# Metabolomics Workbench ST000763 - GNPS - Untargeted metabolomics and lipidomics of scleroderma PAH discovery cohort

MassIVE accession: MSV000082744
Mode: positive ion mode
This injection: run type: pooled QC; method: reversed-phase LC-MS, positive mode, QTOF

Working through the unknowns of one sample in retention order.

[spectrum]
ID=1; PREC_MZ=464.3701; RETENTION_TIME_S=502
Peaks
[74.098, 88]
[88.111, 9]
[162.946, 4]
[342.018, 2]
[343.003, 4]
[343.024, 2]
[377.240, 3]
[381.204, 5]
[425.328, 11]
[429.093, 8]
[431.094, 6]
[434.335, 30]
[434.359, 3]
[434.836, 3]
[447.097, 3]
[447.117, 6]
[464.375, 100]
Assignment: Tentative composition C28H50NO4+. A better scan would help confirm this.

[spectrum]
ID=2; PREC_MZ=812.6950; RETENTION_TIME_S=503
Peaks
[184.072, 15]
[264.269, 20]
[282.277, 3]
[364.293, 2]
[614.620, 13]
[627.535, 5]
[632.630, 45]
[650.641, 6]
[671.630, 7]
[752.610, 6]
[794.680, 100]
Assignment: Composition C48H94NO8+; not identified further. A better scan would help confirm this.

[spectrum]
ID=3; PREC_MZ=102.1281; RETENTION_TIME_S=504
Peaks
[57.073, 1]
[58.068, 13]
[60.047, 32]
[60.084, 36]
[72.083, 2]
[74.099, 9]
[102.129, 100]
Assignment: Tentative composition C6H16N+.

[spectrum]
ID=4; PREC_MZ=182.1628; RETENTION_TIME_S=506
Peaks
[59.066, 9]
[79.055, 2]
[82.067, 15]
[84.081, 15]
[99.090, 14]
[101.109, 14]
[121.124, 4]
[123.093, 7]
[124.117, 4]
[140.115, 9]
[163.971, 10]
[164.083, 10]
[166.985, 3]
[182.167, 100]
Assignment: Unknown.

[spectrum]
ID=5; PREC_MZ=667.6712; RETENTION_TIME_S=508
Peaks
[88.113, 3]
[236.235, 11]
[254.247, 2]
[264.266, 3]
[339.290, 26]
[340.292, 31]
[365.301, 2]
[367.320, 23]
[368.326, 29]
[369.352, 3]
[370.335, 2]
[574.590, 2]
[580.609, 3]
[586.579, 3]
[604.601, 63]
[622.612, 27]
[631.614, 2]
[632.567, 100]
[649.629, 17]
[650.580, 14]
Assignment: Tentative composition C42H87N2O3+. Another ion of the same compound would help confirm this.

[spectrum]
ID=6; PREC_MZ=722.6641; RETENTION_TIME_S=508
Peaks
[147.116, 2]
[161.132, 2]
[236.236, 4]
[237.240, 2]
[301.216, 4] "C20H29O2+"
[319.226, 9] "C20H31O3+"
[369.352, 100] "C27H45+"
[587.596, 3]
[604.599, 6]
[605.604, 32] "C44H77+"
[622.613, 2]
[623.615, 11] "C44H79O+ (CH9NO4 lost)"
[669.563, 2]
[687.570, 13]
Assignment: Tentative composition C45H88NO5+. Confidence 0.57.

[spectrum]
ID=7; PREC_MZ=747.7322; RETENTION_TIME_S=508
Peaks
[262.252, 4]
[264.268, 14] "C18H34N+"
[282.279, 2]
[369.352, 3]
[370.358, 5]
[600.607, 3]
[612.608, 11]
[630.617, 100] "C42H80NO2+"
[648.625, 36]
[687.585, 3]
[747.726, 38] "precursor"
Assignment: A weak lead: Cer 48:3;O2, C48H91NO3, [M+NH4]+. Confidence 0.64.

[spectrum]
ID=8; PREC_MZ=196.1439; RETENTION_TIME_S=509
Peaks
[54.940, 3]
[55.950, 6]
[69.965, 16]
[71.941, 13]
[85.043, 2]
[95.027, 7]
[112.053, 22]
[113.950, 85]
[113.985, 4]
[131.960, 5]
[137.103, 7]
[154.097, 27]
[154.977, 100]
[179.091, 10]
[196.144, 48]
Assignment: Tentative composition C10H18N3O+. Another ion of the same compound would help confirm this. Some main peaks are unassigned, so the spectrum may be mixed.

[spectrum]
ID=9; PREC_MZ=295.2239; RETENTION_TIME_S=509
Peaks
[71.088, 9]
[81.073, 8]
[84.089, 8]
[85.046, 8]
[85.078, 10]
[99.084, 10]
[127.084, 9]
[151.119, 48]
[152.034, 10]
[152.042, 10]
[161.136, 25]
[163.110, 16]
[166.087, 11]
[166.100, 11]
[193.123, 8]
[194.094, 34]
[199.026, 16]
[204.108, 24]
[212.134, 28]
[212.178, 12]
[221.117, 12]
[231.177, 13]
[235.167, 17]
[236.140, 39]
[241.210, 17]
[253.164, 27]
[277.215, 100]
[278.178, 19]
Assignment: Mass differences fit H2O to 277.215.

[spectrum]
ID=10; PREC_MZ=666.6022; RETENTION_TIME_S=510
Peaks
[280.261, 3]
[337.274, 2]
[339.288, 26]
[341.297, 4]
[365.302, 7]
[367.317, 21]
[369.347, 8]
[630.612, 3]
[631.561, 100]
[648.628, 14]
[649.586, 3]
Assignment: Tentative composition C41H80NO5+. A better scan would help confirm this.

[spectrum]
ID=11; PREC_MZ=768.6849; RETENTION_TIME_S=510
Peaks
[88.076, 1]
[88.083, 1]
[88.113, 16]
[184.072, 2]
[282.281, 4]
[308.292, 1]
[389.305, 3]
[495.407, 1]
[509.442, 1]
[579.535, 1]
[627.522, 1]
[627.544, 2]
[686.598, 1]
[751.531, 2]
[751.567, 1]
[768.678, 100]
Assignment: Fragments with one fitting formula: 88.113 C5H14N+, 88.076 C4H10NO+.

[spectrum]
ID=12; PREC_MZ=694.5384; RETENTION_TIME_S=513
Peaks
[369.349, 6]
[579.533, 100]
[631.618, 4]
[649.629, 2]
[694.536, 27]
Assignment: Composition C37H77NO8P+; not identified further. A better scan would help confirm this.

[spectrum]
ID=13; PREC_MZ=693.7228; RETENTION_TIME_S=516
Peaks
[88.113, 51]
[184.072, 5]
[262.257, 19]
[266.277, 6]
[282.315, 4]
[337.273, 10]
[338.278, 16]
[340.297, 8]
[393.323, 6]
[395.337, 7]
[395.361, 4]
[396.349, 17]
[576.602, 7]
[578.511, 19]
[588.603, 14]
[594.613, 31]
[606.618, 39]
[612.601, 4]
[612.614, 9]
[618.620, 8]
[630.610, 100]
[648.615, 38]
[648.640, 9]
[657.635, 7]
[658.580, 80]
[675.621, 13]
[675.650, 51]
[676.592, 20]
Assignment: Likely inorganic or metal-containing ion. Confidence 0.80.

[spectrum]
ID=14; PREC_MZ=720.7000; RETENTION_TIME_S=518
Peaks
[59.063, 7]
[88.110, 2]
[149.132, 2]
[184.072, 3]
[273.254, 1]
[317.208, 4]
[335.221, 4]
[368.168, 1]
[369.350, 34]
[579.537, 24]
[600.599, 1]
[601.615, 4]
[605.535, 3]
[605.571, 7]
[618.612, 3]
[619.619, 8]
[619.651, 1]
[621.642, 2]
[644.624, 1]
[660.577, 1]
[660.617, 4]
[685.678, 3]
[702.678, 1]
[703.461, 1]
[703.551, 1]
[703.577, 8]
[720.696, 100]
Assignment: Formula candidates: C50H90NO+, score 0.36. Fragments with one fitting formula: 149.132 C11H17+.

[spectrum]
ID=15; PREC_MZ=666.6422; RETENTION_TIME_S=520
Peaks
[59.059, 2]
[184.069, 3]
[264.268, 30] "C18H34N+"
[282.277, 4]
[339.290, 19] "C21H39O3+"
[367.319, 10] "C23H43O3+"
[369.351, 13]
[371.363, 2]
[393.320, 2]
[551.513, 2]
[618.619, 14] "C41H80NO2+ (CH4O2 lost)"
[630.610, 20]
[630.647, 2]
[631.527, 8]
[631.552, 10]
[631.575, 12]
[646.564, 3]
[648.545, 4]
[648.628, 100] "C42H82NO3+ (H2O lost)"
[649.566, 9]
[649.643, 2]
[649.665, 3]
[666.636, 73] "precursor"
Assignment: Probably Cer 42:1;O3, C42H83NO4, as [M+H]+. A better scan would help confirm this. Confidence 0.74.

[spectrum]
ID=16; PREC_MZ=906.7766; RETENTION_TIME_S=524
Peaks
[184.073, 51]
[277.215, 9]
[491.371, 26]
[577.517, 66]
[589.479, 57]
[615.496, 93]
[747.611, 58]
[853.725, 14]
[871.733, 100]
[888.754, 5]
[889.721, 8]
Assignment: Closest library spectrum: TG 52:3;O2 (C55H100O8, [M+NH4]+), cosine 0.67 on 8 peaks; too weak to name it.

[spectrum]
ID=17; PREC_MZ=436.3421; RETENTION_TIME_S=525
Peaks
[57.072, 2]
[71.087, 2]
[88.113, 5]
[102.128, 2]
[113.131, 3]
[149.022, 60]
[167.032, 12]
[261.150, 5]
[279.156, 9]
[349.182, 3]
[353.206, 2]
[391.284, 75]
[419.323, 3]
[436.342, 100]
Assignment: Mass differences fit C2H7N to 391.284. Fragments with one fitting formula: 88.113 C5H14N+.

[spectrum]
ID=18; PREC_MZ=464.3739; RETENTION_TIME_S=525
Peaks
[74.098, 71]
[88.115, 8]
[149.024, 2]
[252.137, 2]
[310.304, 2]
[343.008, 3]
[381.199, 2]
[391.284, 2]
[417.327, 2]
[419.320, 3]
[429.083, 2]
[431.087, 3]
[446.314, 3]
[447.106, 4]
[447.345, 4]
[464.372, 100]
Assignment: Tentative composition C28H50NO4+. A better scan would help confirm this.

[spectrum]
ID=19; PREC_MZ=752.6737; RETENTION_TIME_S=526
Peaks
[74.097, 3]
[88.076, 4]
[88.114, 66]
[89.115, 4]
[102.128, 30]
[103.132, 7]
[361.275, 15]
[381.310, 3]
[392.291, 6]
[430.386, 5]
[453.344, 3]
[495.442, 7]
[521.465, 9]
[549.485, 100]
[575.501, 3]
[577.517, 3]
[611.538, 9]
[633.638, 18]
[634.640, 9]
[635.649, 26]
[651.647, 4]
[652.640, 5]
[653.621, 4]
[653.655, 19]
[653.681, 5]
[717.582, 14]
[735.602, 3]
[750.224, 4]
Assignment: Tentative composition C46H90NO6+. A better scan would help confirm this.
